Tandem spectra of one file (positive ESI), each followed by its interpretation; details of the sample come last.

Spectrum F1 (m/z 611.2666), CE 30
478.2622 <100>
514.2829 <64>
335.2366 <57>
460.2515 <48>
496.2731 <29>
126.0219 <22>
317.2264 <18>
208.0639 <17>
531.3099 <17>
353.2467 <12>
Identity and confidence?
C26H47N2O10S2+; most likely C26H43NO10S2 as [M+NH4]+. No structure assigned. Observed at 313 s.
Annotated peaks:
531.3099: C26H47N2O7S+ (loss of SO3)
514.2829: C26H44NO7S+ (loss of H3NO3S)
353.2467: C16H37N2O4S+
208.0639: C7H14NO4S+
126.0219: C2H8NO3S+
Possible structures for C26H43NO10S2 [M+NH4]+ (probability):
CC(CCC(=O)NCCS(=O)(=O)O)C1CCC2C3C(=O)CC4CC(OS(=O)(=O)O)CCC4(C)C3CC(O)C12C (in silico) 6%
CC(CCC(=O)NCCS(=O)(=O)O)C1CCC2C3C(OS(=O)(=O)O)CC4CC(=O)CCC4(C)C3CC(O)C12C (in silico) 4%
none of these 90%

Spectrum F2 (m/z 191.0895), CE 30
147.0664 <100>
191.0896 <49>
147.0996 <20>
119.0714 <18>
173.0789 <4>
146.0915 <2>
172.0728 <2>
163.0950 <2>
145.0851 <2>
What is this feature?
Reads as siloxane background ion. Observed at 294 s.

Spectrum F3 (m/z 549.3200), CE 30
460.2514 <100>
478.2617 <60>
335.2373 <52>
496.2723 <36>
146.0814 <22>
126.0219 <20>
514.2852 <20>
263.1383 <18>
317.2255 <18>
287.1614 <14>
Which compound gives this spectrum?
[M+NH4]+ of C26H45NO8S; a weak lead is CC(CCC(=O)NCCS(=O)(=O)O)C1CCC2C3C(O)CC4C(O)C(O)CCC4(C)C3CC(O)C12C or something close to it. Likely class: Steroids and steroid derivatives. Observed at 311 s.
Annotated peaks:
514.2852: C26H44NO7S+ (loss of H2O + NH3)
496.2723: C26H42NO6S+ (loss of 2 H2O + NH3)
478.2617: C26H40NO5S+ (loss of H9NO3)
460.2514: C26H38NO4S+ (loss of H11NO4)
317.2255: C16H33N2O2S+
263.1383: C14H19N2O3+
146.0814: C6H12NO3+
126.0219: C2H8NO3S+
Possible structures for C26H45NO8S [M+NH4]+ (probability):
CC(CCC(=O)NCCS(=O)(=O)O)C1CCC2C3C(O)CC4C(O)C(O)CCC4(C)C3CC(O)C12C 10%
CC(CCC(=O)NCCS(=O)(=O)O)C1CCC2(O)C3C(O)CC4CC(O)CC(O)C4(C)C3CCC12C 5%
CC(CCC(=O)NCCS(=O)(=O)O)C1CCC2C3C(O)C(O)C4CC(O)CCC4(C)C3CC(O)C12C (in silico) 3%
none of these 82%

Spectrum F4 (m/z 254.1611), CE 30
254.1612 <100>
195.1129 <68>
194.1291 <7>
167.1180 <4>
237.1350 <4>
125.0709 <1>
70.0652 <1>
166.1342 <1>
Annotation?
[M+H]+ of C11H19N5O2; a weak lead is Verpacamide A, NC(N)=NCCCC1NC(=O)C2CCCN2C1=O or something close to it. Likely class: Carboxylic acids and derivatives. Observed at 303 s.
Annotated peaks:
254.1612: C11H20N5O2+ (precursor)
237.1350: C11H17N4O2+ (loss of NH3)
195.1129: C10H15N2O2+ (loss of CH5N3)
194.1291: C10H16N3O+ (loss of CH4N2O)
167.1180: C9H15N2O+ (loss of C2H5N3O)
Possible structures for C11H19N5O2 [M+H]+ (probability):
Verpacamide A, NC(N)=NCCCC1NC(=O)C2CCCN2C1=O 60%
none of these 40%

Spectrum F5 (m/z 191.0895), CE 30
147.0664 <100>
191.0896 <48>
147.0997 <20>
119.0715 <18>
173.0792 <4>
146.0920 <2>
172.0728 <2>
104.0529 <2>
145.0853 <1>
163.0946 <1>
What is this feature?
Reads as siloxane background ion. Observed at 285 s.

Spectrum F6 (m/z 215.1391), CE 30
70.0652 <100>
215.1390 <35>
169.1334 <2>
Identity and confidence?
[M+H]+ of C10H18N2O3; a weak lead is H-Pro-Val-OH, CC(C)C(NC(=O)C1CCCN1)C(=O)O or something close to it. Likely class: Carboxylic acids and derivatives. Observed at 311 s.
Annotated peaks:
215.1390: C10H19N2O3+ (precursor)
70.0652: C4H8N+
Possible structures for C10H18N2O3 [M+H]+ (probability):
H-Pro-Val-OH, CC(C)C(NC(=O)C1CCCN1)C(=O)O 64%
none of these 36%

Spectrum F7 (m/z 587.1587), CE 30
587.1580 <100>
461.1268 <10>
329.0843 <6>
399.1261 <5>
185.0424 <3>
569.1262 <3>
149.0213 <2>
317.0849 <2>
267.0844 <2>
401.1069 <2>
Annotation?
No confident formula. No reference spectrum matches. Observed at 302 s.

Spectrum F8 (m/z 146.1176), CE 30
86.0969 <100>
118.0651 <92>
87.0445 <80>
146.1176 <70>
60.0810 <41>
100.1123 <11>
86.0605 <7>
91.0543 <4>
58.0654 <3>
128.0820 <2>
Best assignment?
Composition C7H16NO2+; not identified further. This scan alone may not settle the call. Observed at 292 s.
Annotated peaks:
146.1176: C7H16NO2+ (precursor)
100.1123: C6H14N+ (loss of CH2O2)
87.0445: C4H7O2+ (loss of C3H9N)
86.0969: C5H12N+ (loss of C2H4O2)
86.0605: C4H8NO+ (loss of C3H8O)
60.0810: C3H10N+ (loss of C4H6O2)

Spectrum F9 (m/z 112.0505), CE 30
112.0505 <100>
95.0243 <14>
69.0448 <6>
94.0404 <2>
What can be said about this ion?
[M+H]+ of C4H5N3O; probably Cytosine, N=c1ccnc(O)[nH]1 or a near isomer. Likely class: Diazines. Observed at 306 s.
Annotated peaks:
112.0505: C4H6N3O+ (precursor)
95.0243: C4H3N2O+ (loss of NH3)
94.0404: C4H4N3+ (loss of H2O)
69.0448: C3H5N2+ (loss of HNCO)
Possible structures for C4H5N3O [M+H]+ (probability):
Cytosine, N=c1ccnc(O)[nH]1 45%
none of these 55%

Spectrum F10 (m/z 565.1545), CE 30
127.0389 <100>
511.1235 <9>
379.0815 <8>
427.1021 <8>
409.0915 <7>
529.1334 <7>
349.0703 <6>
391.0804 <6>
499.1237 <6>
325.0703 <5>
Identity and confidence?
[M+H]+ of C26H28O14; probably Isoschaftoside, O=c1cc(-c2ccc(O)cc2)oc2c(C3OC(CO)C(O)C(O)C3O)c(O)c(C3OCC(O)C(O)C3O)c(O)c12 or a near isomer. Likely class: Flavonoids. The spectrum may be mixed. Observed at 305 s.
Annotated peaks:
529.1334: C26H25O12+ (loss of 2 H2O)
511.1235: C26H23O11+ (loss of 3 H2O)
499.1237: C25H23O11+ (loss of CH6O3)
427.1021: C22H19O9+
325.0703: C18H13O6+
127.0389: C6H7O3+
Possible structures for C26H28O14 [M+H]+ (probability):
Isoschaftoside, O=c1cc(-c2ccc(O)cc2)oc2c(C3OC(CO)C(O)C(O)C3O)c(O)c(C3OCC(O)C(O)C3O)c(O)c12 19%
Schaftoside, O=c1cc(-c2ccc(O)cc2)oc2c(C3OCC(O)C(O)C3O)c(O)c(C3OC(CO)C(O)C(O)C3O)c(O)c12 11%
O=c1c(C2OCC(O)C(O)C2O)c(-c2ccc(O)cc2)oc2cc(O)c(C3OC(CO)C(O)C(O)C3O)c(O)c12 3%
none of these 67%

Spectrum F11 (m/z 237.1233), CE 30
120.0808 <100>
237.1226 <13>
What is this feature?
C12H17N2O3+; most likely C12H16N2O3 as [M+H]+. No structure assigned. Likely class: Carboxylic acids and derivatives. This scan alone may not settle the call. Observed at 315 s.
Annotated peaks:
237.1226: C12H17N2O3+ (precursor)
120.0808: C8H10N+
Possible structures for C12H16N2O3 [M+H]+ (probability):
Ala-phe, CC(N)C(=O)NC(Cc1ccccc1)C(=O)O 28%
none of these 72%

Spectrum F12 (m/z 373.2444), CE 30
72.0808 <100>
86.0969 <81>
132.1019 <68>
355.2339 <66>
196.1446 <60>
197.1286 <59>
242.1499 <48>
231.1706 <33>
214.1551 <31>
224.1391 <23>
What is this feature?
[M+H]+ of C17H32N4O5; a weak lead is Gln-Leu-Ile, CCC(C)C(NC(=O)C(CC(C)C)NC(=O)C(N)CCC(N)=O)C(=O)O or something close to it. Observed at 286 s.
Annotated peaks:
355.2339: C17H31N4O4+ (loss of H2O)
242.1499: C11H20N3O3+
231.1706: C11H23N2O3+
224.1391: C11H18N3O2+
214.1551: C10H20N3O2+
197.1286: C10H17N2O2+
196.1446: C10H18N3O+
132.1019: C6H14NO2+
86.0969: C5H12N+
72.0808: C4H10N+
Possible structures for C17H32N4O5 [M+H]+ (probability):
Gln-Ile-Leu, CCC(C)C(NC(=O)C(N)CCC(N)=O)C(=O)NC(CC(C)C)C(=O)O 8%
Gln-Leu-Ile, CCC(C)C(NC(=O)C(CC(C)C)NC(=O)C(N)CCC(N)=O)C(=O)O 5%
Gln-Leu-Leu, CC(C)CC(NC(=O)C(CC(C)C)NC(=O)C(N)CCC(N)=O)C(=O)O 5%
none of these 82%

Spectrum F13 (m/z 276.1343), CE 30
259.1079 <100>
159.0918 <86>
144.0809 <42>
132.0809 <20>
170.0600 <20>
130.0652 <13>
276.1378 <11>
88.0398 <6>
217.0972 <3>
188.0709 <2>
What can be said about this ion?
[M+H]+ of C14H17N3O3; probably tryptophylalanine, CC(NC(=O)C(N)Cc1c[nH]c2ccccc12)C(=O)O or a near isomer. Likely class: Carboxylic acids and derivatives. Observed at 312 s.
Annotated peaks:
259.1079: C14H15N2O3+ (loss of NH3)
170.0600: C11H8NO+
159.0918: C10H11N2+
144.0809: C10H10N+
132.0809: C9H10N+
130.0652: C9H8N+
88.0398: C3H6NO2+
Possible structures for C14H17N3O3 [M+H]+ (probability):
tryptophylalanine, CC(NC(=O)C(N)Cc1c[nH]c2ccccc12)C(=O)O 75%
none of these 25%

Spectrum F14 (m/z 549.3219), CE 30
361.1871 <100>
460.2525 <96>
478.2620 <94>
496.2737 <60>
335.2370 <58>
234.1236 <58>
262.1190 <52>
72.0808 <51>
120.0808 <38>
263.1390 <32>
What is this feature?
C26H49N2O8S+; most likely C26H45NO8S as [M+NH4]+. No structure assigned. Likely class: Steroids and steroid derivatives. Observed at 307 s.
Annotated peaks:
496.2737: C26H42NO6S+ (loss of 2 H2O + NH3)
478.2620: C26H40NO5S+ (loss of H9NO3)
460.2525: C26H38NO4S+ (loss of H11NO4)
361.1871: C17H29O8+
263.1390: C14H19N2O3+
120.0808: C8H10N+
72.0808: C4H10N+
Possible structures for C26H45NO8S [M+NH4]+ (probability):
CC(CCC(=O)NCCS(=O)(=O)O)C1CCC2C3C(O)CC4C(O)C(O)CCC4(C)C3CC(O)C12C 10%
CC(CCC(=O)NCCS(=O)(=O)O)C1CCC2(O)C3C(O)CC4CC(O)CC(O)C4(C)C3CCC12C 5%
CC(CCC(=O)NCCS(=O)(=O)O)C1CCC2C3C(O)C(O)C4CC(O)CCC4(C)C3CC(O)C12C (in silico) 3%
none of these 82%

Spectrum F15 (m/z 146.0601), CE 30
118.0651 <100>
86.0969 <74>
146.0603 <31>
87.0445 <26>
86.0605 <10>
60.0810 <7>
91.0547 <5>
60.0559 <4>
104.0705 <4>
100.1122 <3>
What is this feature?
Composition C9H8NO+; not identified further. This scan alone may not settle the call. The spectrum may be mixed. Observed at 291 s.

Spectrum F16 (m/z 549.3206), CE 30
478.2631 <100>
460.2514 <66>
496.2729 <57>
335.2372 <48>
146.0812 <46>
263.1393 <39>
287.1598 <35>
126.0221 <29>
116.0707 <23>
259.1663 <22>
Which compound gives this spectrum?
[M+NH4]+ of C26H45NO8S; a weak lead is CC(CCC(=O)NCCS(=O)(=O)O)C1CCC2C3C(O)CC4C(O)C(O)CCC4(C)C3CC(O)C12C or something close to it. Likely class: Steroids and steroid derivatives. Observed at 298 s.
Annotated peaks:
496.2729: C26H42NO6S+ (loss of 2 H2O + NH3)
478.2631: C26H40NO5S+ (loss of H9NO3)
460.2514: C26H38NO4S+ (loss of H11NO4)
287.1598: C13H23N2O5+
263.1393: C14H19N2O3+
259.1663: C12H23N2O4+
146.0812: C6H12NO3+
126.0221: C2H8NO3S+
116.0707: C5H10NO2+
Possible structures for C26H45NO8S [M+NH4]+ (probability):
CC(CCC(=O)NCCS(=O)(=O)O)C1CCC2C3C(O)CC4C(O)C(O)CCC4(C)C3CC(O)C12C 10%
CC(CCC(=O)NCCS(=O)(=O)O)C1CCC2(O)C3C(O)CC4CC(O)CC(O)C4(C)C3CCC12C 5%
CC(CCC(=O)NCCS(=O)(=O)O)C1CCC2C3C(O)C(O)C4CC(O)CCC4(C)C3CC(O)C12C (in silico) 3%
none of these 82%

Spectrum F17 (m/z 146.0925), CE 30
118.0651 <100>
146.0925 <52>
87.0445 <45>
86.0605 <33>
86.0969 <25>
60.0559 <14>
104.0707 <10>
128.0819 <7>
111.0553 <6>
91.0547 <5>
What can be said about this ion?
Composition C5H12N3O2+; not identified further. Observed at 289 s.

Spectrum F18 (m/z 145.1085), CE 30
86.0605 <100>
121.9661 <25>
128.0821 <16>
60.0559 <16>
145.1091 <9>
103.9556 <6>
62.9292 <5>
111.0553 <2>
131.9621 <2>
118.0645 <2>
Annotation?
Likely 4-guanidinobutanamide, NC(=O)CCCN=C(N)N (C5H12N4O, [M+H]+). Observed at 307 s.
Annotated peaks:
145.1091: C5H13N4O+ (precursor)
128.0821: C5H10N3O+ (loss of NH3)
86.0605: C4H8NO+ (loss of CH5N3)
Possible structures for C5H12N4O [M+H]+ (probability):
4-guanidinobutanamide, NC(=O)CCCN=C(N)N 80%
none of these 20%

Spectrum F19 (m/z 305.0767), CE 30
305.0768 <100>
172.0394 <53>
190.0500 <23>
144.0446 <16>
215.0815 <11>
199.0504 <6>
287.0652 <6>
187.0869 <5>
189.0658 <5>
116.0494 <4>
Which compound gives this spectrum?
[M+H]+ of C14H12N2O6; a weak lead is 2-(2-oxo-1,2-dihydroquinoline-4-carboxamido)succinic acid, O=C(O)CC(NC(=O)c1cc(O)nc2ccccc12)C(=O)O or something close to it. Likely class: Carboxylic acids and derivatives. Observed at 307 s.
Annotated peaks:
305.0768: C14H13N2O6+ (precursor)
215.0815: C12H11N2O2+ (loss of C2H2O4)
199.0504: C11H7N2O2+
190.0500: C10H8NO3+
189.0658: C10H9N2O2+
187.0869: C11H11N2O+
172.0394: C10H6NO2+
144.0446: C9H6NO+
116.0494: C8H6N+
Possible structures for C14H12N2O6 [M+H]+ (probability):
2-(2-oxo-1,2-dihydroquinoline-4-carboxamido)succinic acid, O=C(O)CC(NC(=O)c1cc(O)nc2ccccc12)C(=O)O 30%
none of these 70%

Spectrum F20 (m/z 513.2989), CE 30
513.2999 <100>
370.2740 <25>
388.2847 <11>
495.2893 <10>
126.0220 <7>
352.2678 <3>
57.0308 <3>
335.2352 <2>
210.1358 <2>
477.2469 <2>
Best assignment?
C26H45N2O6S+; most likely C26H44N2O6S as [M+H]+. No structure assigned. Likely class: Steroids and steroid derivatives. Observed at 316 s.
Annotated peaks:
513.2999: C26H45N2O6S+ (precursor)
495.2893: C26H43N2O5S+ (loss of H2O)
388.2847: C24H38NO3+
370.2740: C24H36NO2+
352.2678: C21H38NOS+
126.0220: C2H8NO3S+

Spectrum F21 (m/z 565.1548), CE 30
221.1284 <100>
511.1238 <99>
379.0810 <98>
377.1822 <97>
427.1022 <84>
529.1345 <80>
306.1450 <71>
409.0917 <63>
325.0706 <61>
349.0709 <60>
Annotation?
Mass differences fit 2 H2O to 529.1345, 3 H2O to 511.1238. No confident formula. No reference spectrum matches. Observed at 318 s.

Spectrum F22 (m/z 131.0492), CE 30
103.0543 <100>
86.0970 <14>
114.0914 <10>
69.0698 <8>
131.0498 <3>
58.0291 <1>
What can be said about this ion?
Mass differences fit CO to 103.0543. By mass alone: 103.0543 C8H7+, 69.0698 C5H9+. No confident formula. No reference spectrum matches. Observed at 296 s.

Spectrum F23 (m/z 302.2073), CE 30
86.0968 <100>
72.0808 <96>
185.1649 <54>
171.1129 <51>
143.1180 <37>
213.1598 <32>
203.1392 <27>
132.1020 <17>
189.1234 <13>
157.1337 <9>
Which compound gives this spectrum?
[M+H]+ of C14H27N3O4; a weak lead is Ile-Val-Ala, CCC(C)C(N)C(=O)NC(C(=O)NC(C)C(=O)O)C(C)C or something close to it. Observed at 288 s.
Annotated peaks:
213.1598: C11H21N2O2+ (loss of C3H7NO2)
203.1392: C9H19N2O3+ (loss of C5H9NO)
189.1234: C8H17N2O3+
185.1649: C10H21N2O+
171.1129: C8H15N2O2+
157.1337: C8H17N2O+
143.1180: C7H15N2O+
132.1020: C6H14NO2+
86.0968: C5H12N+
72.0808: C4H10N+
Possible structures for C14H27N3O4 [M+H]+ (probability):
Ile-Val-Ala, CCC(C)C(N)C(=O)NC(C(=O)NC(C)C(=O)O)C(C)C 24%
Val-Ile-Ala, CCC(C)C(NC(=O)C(N)C(C)C)C(=O)NC(C)C(=O)O 4%
Leu-Val-Ala, CC(C)CC(N)C(=O)NC(C(=O)NC(C)C(=O)O)C(C)C 3%
none of these 69%

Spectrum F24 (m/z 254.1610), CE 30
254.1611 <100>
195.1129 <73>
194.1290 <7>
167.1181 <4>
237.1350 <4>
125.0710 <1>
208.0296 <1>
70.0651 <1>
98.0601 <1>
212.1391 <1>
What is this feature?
[M+H]+ of C11H19N5O2; a weak lead is Verpacamide A, NC(N)=NCCCC1NC(=O)C2CCCN2C1=O or something close to it. Likely class: Carboxylic acids and derivatives. Observed at 311 s.
Annotated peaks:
254.1611: C11H20N5O2+ (precursor)
237.1350: C11H17N4O2+ (loss of NH3)
195.1129: C10H15N2O2+ (loss of CH5N3)
194.1290: C10H16N3O+ (loss of CH4N2O)
167.1181: C9H15N2O+ (loss of C2H5N3O)
Possible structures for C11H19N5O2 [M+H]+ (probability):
Verpacamide A, NC(N)=NCCCC1NC(=O)C2CCCN2C1=O 60%
none of these 40%

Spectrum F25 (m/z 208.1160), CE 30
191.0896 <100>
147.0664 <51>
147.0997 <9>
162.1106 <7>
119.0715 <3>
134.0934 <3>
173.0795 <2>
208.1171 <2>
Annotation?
Mass differences fit NH3 to 191.0896. No confident formula. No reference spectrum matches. Observed at 293 s.

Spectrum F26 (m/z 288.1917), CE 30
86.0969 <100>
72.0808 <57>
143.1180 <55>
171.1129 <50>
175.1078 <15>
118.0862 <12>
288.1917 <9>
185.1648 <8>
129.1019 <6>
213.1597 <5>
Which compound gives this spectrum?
[M+H]+ of C13H25N3O4; a weak lead is Ile-Gly-Val, CCC(C)C(N)C(=O)NCC(=O)NC(C(=O)O)C(C)C or something close to it. Likely class: Polypeptides. Observed at 310 s.
Annotated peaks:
288.1917: C13H26N3O4+ (precursor)
213.1597: C11H21N2O2+ (loss of C2H5NO2)
185.1648: C10H21N2O+
175.1078: C7H15N2O3+
171.1129: C8H15N2O2+
143.1180: C7H15N2O+
129.1019: C6H13N2O+
118.0862: C5H12NO2+
86.0969: C5H12N+
72.0808: C4H10N+
Possible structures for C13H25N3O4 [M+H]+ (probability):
Ile-Gly-Val, CCC(C)C(N)C(=O)NCC(=O)NC(C(=O)O)C(C)C 55%
Leu-Gly-Val, CC(C)CC(N)C(=O)NCC(=O)NC(C(=O)O)C(C)C 6%
none of these 39%

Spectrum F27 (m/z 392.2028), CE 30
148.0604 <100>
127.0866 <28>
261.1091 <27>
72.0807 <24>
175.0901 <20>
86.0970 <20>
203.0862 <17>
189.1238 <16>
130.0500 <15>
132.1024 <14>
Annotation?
Best ion formula, uncertain: C16H31N4O5S+. The selected precursor is its M+1 isotope peak. Observed at 304 s.

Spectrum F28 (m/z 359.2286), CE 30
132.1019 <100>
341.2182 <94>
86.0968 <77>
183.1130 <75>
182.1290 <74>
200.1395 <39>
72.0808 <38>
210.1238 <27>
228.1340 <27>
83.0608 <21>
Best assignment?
[M+H]+ of C16H30N4O5; a weak lead is Gln-Val-Leu, CC(C)CC(NC(=O)C(NC(=O)C(N)CCC(N)=O)C(C)C)C(=O)O or something close to it. Observed at 314 s.
Annotated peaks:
341.2182: C16H29N4O4+ (loss of H2O)
228.1340: C10H18N3O3+
210.1238: C10H16N3O2+
200.1395: C9H18N3O2+
183.1130: C9H15N2O2+
182.1290: C9H16N3O+
132.1019: C6H14NO2+
86.0968: C5H12N+
83.0608: C4H7N2+
72.0808: C4H10N+

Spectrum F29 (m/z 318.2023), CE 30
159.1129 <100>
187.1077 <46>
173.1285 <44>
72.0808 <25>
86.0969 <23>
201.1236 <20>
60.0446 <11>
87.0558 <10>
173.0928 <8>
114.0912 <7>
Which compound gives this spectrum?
[M+H]+ of C14H27N3O5; a weak lead is Ser-Val-Leu, CC(C)CC(NC(=O)C(NC(=O)C(N)CO)C(C)C)C(=O)O or something close to it. Likely class: Carboxylic acids and derivatives. Observed at 305 s.
Annotated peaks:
201.1236: C9H17N2O3+
187.1077: C8H15N2O3+
173.1285: C8H17N2O2+
173.0928: C7H13N2O3+
159.1129: C7H15N2O2+
114.0912: C6H12NO+
87.0558: C3H7N2O+
86.0969: C5H12N+
72.0808: C4H10N+
60.0446: C2H6NO+
Possible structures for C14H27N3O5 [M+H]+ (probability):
Ser-Val-Ile, CCC(C)C(NC(=O)C(NC(=O)C(N)CO)C(C)C)C(=O)O 20%
Ser-Val-Leu, CC(C)CC(NC(=O)C(NC(=O)C(N)CO)C(C)C)C(=O)O 15%
Ser-Leu-Val, CC(C)CC(NC(=O)C(N)CO)C(=O)NC(C(=O)O)C(C)C 7%
none of these 58%

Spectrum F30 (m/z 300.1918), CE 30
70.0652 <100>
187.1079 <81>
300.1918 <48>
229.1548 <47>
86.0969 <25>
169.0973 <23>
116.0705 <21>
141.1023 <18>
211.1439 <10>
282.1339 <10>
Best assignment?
[M+H]+ of C14H25N3O4; a weak lead is Ala-Pro-Ile, CCC(C)C(NC(=O)C1CCCN1C(=O)C(C)N)C(=O)O or something close to it. Observed at 312 s.
Annotated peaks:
300.1918: C14H26N3O4+ (precursor)
229.1548: C11H21N2O3+ (loss of C3H5NO)
211.1439: C11H19N2O2+ (loss of C3H7NO2)
187.1079: C8H15N2O3+
169.0973: C8H13N2O2+
141.1023: C7H13N2O+
116.0705: C5H10NO2+
86.0969: C5H12N+
70.0652: C4H8N+

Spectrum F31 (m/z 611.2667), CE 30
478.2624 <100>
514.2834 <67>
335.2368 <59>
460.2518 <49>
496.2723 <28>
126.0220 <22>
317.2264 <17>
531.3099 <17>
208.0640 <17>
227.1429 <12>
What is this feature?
C26H47N2O10S2+; most likely C26H43NO10S2 as [M+NH4]+. No structure assigned. Observed at 305 s.
Annotated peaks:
531.3099: C26H47N2O7S+ (loss of SO3)
514.2834: C26H44NO7S+ (loss of H3NO3S)
227.1429: C16H19O+
208.0640: C7H14NO4S+
126.0220: C2H8NO3S+
Possible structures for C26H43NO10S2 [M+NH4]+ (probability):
CC(CCC(=O)NCCS(=O)(=O)O)C1CCC2C3C(O)CC4CC(OS(=O)(=O)O)CCC4(C)C3CC(=O)C12C (in silico) 16%
CC(CCC(=O)NCCS(=O)(=O)O)C1CCC2C3C(OS(=O)(=O)O)CC4CC(O)CCC4(C)C3CC(=O)C12C (in silico) 3%
none of these 81%

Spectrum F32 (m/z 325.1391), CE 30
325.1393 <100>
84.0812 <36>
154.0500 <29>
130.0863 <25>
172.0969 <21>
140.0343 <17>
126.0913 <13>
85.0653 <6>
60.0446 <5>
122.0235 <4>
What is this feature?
Tentative formulas, best first: C15H21N2O6+, score 0.61. Top candidate: [M+H]+ of C15H20N2O6. Under C15H21N2O6+: peaks explained: 172.0969 C8H14NO3+, 154.0500 C7H8NO3+, 140.0343 C6H6NO3+, 130.0863 C6H12NO2+, 126.0913 C7H12NO+, 122.0235 C6H4NO2+, 85.0653 C5H9O+, 84.0812 C5H10N+, 60.0446 C2H6NO+. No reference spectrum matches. Observed at 315 s.

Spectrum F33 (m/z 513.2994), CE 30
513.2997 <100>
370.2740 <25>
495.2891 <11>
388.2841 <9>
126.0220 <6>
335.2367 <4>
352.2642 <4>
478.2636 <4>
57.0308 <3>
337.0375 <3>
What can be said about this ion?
C26H45N2O6S+; most likely C26H44N2O6S as [M+H]+. No structure assigned. Likely class: Steroids and steroid derivatives. Observed at 308 s.
Annotated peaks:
513.2997: C26H45N2O6S+ (precursor)
495.2891: C26H43N2O5S+ (loss of H2O)
478.2636: C26H40NO5S+ (loss of H2O + NH3)
388.2841: C24H38NO3+
370.2740: C24H36NO2+
352.2642: C24H34NO+
126.0220: C2H8NO3S+

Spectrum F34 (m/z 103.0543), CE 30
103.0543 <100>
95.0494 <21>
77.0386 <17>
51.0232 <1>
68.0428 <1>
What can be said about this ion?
Composition C8H7+; not identified further. May be an in-source fragment. Observed at 286 s.

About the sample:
Acquired on: Thermo Q Exactive HF hybrid Orbitrap
Study design: Mice of the genetically resistant CBA/J strain were switched for two days to a free L-amino acid diet, a casein diet or vivarium chow, without infection. Small intestinal content metabolomics asks how dietary amino acids change the gut metabolome that supports Salmonella Typhimurium colonization.
Run type: pooled QC
Sample: chromatography: HILIC; XBridge BEH Amide (100 x 2.1mm,2.5um); material: Feces
Dataset: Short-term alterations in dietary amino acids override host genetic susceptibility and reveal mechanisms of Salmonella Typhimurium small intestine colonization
